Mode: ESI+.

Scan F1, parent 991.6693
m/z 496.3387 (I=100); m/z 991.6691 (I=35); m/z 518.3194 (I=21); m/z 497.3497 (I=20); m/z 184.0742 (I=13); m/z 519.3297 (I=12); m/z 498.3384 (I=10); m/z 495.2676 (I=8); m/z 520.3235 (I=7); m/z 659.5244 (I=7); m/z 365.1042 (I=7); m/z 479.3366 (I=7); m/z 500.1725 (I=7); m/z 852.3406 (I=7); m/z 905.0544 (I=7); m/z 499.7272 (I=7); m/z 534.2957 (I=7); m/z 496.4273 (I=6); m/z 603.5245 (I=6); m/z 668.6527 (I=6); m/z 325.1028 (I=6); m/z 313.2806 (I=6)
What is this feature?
Probably LPC 16:0, C24H50NO7P, as [2M+H]+. This ion alone may not settle the call. Retention 405 s.

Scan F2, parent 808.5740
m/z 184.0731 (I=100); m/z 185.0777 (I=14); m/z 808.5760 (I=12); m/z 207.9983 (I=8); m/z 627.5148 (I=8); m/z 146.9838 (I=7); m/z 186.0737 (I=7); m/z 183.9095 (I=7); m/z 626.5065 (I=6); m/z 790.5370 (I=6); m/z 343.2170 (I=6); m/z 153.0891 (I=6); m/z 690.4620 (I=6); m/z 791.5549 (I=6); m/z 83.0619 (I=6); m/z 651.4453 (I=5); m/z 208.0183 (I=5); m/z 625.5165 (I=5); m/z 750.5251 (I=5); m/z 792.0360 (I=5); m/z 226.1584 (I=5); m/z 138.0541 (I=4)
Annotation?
[M+H]+ of C42H82NO11P; a weak lead is CCCCCCCCCCCCCCCC(=O)OCC(COP(=O)([O-])OCC[N+](C)(C)C)OC(=O)CCCCCCCC1OOC(CCCCCCCC)O1 or something close to it. Retention 470 s.
Ranked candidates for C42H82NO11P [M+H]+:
- 51% CCCCCCCCCCCCCCCC(=O)OCC(COP(=O)([O-])OCC[N+](C)(C)C)OC(=O)CCCCCCCC1OOC(CCCCCCCC)O1
- 49% other
Annotated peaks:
- 138.0541 = C7H8NO2+
- 146.9838 = C4H4O4P+
- 184.0731 = C5H15NO4P+
- 750.5251 = C39H77NO10P+ (C3H6O lost)
- 808.5760 = C42H83NO11P+ precursor

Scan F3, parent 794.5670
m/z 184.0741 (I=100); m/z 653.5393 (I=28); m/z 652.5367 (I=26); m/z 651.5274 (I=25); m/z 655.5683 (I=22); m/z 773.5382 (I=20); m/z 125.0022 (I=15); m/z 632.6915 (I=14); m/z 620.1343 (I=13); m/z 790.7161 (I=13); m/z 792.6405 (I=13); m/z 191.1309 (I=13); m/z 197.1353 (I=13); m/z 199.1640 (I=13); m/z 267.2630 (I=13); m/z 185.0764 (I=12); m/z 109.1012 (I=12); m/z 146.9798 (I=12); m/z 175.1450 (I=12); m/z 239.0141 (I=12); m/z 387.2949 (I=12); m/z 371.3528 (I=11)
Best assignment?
Ion formula probably C45H81NO8P+. Retention 541 s.
Annotated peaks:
- 109.1012 = C8H13+
- 184.0741 = C5H15NO4P+
- 371.3528 = C23H47O3+
- 655.5683 = C43H75O4+ (C2H6NO4P lost)

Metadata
Organism listed for the study: Homo sapiens
Mass spectrometer: maXis
Preparation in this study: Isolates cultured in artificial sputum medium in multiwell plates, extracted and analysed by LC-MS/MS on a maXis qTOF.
Medium: artificial sputum medium
Material: culture
Project: CF Strains ASM Media
